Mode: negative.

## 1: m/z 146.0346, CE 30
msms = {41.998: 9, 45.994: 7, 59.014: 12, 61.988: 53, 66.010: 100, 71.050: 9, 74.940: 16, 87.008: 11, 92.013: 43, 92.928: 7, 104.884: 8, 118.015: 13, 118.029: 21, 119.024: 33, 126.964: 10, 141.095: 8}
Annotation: Losses from the precursor: HCN to 119.024. Fragments with one fitting formula: 118.029 C7H4NO-, 87.008 C3H3O3-. No confident formula. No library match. The spectrum may be mixed. Retention 1.6 min.

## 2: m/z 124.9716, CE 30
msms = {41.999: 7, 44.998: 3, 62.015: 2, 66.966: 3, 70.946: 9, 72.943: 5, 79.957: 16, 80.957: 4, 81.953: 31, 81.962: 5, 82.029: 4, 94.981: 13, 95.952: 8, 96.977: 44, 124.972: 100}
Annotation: Reads as inorganic or metal-containing ion. The spectrum may be mixed. Retention 1.6 min.

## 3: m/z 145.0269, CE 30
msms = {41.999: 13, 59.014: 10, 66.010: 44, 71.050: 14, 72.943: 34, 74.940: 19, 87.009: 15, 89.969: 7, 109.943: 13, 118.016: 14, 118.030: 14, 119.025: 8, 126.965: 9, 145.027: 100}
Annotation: Tentative composition C5HN6-. The spectrum may be mixed. Retention 1.6 min.

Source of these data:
Mass spectrometer: Thermo Orbitrap Exploris 120
Study design: Untargeted metabolomics of wild-type and CRISPR TIGAR-knockout HT-29 Cl.16E goblet-like colon cells grown in bicarbonate-free DMEM with dialyzed serum. The design compares knockout with wild type, three biological replicates each, to see effects on the pentose phosphate pathway.
Preparation in this study: Cells scraped in cold 80% methanol, sonicated, dried under nitrogen, reconstituted; HILIC (BEH Amide) negative-mode Orbitrap Exploris 120, m/z 70-1050, MS2 HCD; pooled QC injected every 10 runs.
Sample: run type: pooled QC; material: Tumor cells; chromatography: HILIC; ACQUITY UPLC BEH Amide (150 x 2.1 mm, 1.7 μm)
Dataset: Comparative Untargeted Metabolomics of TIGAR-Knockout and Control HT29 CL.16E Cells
